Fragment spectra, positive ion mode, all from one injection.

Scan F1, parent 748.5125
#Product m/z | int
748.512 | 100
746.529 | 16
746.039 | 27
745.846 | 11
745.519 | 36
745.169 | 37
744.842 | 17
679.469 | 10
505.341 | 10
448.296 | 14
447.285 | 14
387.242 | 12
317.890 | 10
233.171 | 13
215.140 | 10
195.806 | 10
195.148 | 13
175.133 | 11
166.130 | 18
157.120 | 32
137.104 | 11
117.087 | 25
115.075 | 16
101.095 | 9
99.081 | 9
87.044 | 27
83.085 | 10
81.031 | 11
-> Low-mass fragments fit 99.081 C6H11O+, 87.044 C4H7O2+, 83.085 C6H11+. No formula scored well. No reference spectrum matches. Eluted at 542 s.

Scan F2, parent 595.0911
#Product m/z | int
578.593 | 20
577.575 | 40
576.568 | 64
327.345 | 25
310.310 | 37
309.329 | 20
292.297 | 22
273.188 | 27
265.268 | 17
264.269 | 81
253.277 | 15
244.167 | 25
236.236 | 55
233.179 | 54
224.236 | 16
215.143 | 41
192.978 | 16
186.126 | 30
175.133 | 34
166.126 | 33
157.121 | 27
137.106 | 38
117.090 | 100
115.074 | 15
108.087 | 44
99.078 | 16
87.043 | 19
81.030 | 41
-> Low-mass fragments fit 137.106 C8H13N2+, 87.043 C4H7O2+. No formula scored well. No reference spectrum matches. Eluted at 558 s.

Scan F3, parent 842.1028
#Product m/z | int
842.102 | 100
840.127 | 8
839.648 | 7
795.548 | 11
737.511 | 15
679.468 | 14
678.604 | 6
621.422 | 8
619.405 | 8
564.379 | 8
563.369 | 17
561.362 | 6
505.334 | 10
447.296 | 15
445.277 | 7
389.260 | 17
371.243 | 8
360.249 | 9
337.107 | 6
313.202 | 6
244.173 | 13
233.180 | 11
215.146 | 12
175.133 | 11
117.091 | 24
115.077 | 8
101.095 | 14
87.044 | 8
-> Low-mass fragments fit 117.091 C6H13O2+, 87.044 C4H7O2+. No formula scored well. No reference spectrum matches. Eluted at 536 s.

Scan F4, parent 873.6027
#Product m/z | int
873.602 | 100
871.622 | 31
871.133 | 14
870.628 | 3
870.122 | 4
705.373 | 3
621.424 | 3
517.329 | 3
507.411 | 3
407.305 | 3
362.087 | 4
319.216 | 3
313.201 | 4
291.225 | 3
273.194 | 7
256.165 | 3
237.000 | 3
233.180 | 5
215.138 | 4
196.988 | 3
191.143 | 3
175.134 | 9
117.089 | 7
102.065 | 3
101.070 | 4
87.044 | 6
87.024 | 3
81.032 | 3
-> Low-mass fragments fit 102.065 C3H8N3O+, 101.070 C4H9N2O+, 87.044 C4H7O2+. No formula scored well. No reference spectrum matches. Eluted at 542 s.

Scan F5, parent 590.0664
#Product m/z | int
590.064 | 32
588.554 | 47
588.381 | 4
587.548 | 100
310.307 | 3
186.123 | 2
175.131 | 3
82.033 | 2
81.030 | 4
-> Likely inorganic or metal-containing ion. This scan alone may not settle the call. Eluted at 544 s.

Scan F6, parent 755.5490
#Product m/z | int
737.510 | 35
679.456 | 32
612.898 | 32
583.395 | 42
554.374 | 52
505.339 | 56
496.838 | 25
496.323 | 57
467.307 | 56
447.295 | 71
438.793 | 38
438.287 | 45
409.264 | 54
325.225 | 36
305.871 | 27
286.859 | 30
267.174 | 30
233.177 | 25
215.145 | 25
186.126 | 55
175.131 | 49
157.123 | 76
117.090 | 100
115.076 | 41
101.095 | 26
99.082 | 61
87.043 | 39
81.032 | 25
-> Low-mass fragments fit 115.076 C6H11O2+, 87.043 C4H7O2+. No formula scored well. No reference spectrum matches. Eluted at 553 s.

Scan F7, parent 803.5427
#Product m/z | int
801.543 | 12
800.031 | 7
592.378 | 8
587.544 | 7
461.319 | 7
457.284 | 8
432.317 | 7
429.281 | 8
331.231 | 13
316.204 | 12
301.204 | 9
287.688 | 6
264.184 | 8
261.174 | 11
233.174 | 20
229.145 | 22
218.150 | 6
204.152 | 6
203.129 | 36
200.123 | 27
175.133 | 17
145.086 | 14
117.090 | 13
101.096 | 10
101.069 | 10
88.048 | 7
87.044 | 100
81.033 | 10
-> Tentative composition C48H76NaO8+. This scan alone may not settle the call. Eluted at 542 s.
Assigned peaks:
  316.204 C20H28O3+•
  233.174 C12H25O4+
  175.133 C9H19O3+
  145.086 C7H13O3+
  117.090 C6H13O2+
  101.096 C6H13O+
  87.044 C4H7O2+
  81.033 C5H5O+

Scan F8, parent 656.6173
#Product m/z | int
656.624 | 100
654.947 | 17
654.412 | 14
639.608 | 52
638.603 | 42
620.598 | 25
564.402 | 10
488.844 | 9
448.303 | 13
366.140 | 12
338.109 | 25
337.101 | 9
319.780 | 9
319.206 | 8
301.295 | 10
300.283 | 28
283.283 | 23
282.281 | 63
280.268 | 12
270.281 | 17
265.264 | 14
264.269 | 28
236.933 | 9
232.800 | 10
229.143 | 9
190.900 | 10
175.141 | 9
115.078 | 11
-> Precursor loses 2 H2O to 620.598. No formula scored well. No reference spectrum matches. Eluted at 537 s.

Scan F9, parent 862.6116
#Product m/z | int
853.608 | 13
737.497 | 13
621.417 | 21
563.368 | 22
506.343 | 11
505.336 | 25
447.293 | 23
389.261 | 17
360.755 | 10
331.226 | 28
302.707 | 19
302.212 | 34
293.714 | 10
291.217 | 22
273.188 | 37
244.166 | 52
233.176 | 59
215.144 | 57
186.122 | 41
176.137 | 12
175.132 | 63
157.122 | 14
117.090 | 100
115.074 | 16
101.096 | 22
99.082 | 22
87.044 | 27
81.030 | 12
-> Low-mass fragments fit 157.122 C9H17O2+, 87.044 C4H7O2+. No formula scored well. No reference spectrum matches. Eluted at 546 s.

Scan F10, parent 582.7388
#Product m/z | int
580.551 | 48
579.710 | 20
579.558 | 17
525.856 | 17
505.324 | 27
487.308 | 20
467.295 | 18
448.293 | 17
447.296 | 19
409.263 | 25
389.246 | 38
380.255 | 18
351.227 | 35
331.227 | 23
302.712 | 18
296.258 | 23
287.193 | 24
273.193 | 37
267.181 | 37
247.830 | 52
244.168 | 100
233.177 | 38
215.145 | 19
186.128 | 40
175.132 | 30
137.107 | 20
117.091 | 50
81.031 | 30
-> Low-mass fragments fit 137.107 C8H13N2+, 117.091 C6H13O2+. No formula scored well. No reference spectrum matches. Eluted at 548 s.

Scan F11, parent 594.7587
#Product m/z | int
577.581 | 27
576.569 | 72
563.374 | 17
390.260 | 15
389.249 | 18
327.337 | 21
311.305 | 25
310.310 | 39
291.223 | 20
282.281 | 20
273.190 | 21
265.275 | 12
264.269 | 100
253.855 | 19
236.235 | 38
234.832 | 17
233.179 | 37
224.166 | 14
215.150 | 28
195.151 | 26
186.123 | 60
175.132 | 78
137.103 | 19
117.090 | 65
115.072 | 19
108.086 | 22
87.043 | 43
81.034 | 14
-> Low-mass fragments fit 87.043 C4H7O2+, 81.034 C5H5O+. No formula scored well. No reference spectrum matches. Eluted at 559 s.

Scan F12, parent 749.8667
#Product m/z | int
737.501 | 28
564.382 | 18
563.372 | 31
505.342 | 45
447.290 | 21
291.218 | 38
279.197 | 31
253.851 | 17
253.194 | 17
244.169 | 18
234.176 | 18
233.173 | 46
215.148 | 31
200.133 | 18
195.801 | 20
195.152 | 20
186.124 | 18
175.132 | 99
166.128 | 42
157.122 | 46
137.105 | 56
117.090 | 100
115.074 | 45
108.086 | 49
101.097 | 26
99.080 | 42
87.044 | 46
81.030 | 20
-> Low-mass fragments fit 157.122 C9H17O2+, 87.044 C4H7O2+. No formula scored well. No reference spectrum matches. Eluted at 552 s.

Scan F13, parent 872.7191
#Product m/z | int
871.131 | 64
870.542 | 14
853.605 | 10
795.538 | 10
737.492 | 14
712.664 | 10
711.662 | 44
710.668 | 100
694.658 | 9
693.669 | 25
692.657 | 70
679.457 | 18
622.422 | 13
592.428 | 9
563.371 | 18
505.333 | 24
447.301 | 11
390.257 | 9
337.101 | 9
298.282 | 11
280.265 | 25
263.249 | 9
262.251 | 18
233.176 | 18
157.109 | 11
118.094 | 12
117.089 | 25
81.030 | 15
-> Probably HexCer 44:1;O4, C50H97NO10, as [M+H]+. Eluted at 553 s.

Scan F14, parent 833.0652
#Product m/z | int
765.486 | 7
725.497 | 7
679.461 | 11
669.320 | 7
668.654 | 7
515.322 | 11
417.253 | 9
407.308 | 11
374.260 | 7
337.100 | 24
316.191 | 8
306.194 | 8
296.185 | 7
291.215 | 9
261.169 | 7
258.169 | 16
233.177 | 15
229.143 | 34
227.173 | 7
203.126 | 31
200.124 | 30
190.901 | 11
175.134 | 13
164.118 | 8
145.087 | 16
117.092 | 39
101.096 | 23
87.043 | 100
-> Low-mass fragments fit 117.092 C6H13O2+, 101.096 C6H13O+, 87.043 C4H7O2+. No formula scored well. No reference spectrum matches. Eluted at 551 s.

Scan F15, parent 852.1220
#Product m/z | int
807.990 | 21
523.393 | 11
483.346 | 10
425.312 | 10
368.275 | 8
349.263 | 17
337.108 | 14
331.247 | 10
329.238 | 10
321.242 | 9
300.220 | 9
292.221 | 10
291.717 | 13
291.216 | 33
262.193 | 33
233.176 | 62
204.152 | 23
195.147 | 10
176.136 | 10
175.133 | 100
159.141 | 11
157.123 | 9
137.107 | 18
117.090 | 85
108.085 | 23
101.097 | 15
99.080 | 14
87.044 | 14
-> Low-mass fragments fit 137.107 C8H13N2+, 101.097 C6H13O+, 87.044 C4H7O2+. No formula scored well. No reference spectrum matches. Eluted at 547 s.

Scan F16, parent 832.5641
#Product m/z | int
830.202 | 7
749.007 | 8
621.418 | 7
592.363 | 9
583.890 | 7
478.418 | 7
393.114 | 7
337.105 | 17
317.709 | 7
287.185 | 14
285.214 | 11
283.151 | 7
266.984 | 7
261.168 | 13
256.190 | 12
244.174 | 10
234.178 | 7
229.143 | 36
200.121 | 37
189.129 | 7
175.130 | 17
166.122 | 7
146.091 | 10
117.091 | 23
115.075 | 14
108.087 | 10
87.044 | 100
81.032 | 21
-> Low-mass fragments fit 117.091 C6H13O2+, 115.075 C6H11O2+, 87.044 C4H7O2+. No formula scored well. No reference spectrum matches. Eluted at 550 s.

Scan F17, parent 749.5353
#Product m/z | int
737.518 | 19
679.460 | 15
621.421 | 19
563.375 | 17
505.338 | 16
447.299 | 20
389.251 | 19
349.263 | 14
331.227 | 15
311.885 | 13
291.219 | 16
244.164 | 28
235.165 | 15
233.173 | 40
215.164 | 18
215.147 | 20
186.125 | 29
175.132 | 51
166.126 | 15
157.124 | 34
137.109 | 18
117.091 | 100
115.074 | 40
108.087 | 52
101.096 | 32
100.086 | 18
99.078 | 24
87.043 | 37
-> Low-mass fragments fit 117.091 C6H13O2+, 100.086 C4H10N3+, 87.043 C4H7O2+. No formula scored well. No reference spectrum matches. Eluted at 549 s.

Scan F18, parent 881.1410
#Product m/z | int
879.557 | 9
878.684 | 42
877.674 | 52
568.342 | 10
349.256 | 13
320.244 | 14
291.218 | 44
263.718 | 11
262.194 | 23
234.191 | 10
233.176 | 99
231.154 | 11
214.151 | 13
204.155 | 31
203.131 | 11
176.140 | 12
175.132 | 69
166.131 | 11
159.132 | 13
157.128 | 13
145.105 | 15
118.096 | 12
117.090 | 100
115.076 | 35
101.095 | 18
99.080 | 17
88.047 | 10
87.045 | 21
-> Low-mass fragments fit 115.076 C6H11O2+, 87.045 C4H7O2+. No formula scored well. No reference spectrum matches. Eluted at 558 s.

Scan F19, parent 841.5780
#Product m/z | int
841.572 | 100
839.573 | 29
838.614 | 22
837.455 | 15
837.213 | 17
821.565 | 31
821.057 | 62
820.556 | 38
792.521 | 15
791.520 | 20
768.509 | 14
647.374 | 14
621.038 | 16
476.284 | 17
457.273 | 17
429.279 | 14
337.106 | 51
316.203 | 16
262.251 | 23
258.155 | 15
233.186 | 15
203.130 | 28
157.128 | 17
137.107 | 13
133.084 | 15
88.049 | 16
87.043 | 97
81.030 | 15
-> Low-mass fragments fit 137.107 C8H13N2+, 87.043 C4H7O2+. No formula scored well. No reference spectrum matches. Eluted at 551 s.

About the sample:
Organism: Homo sapiens
Instrument: maXis
Sample: material: feces
Title: Danone fermentation study
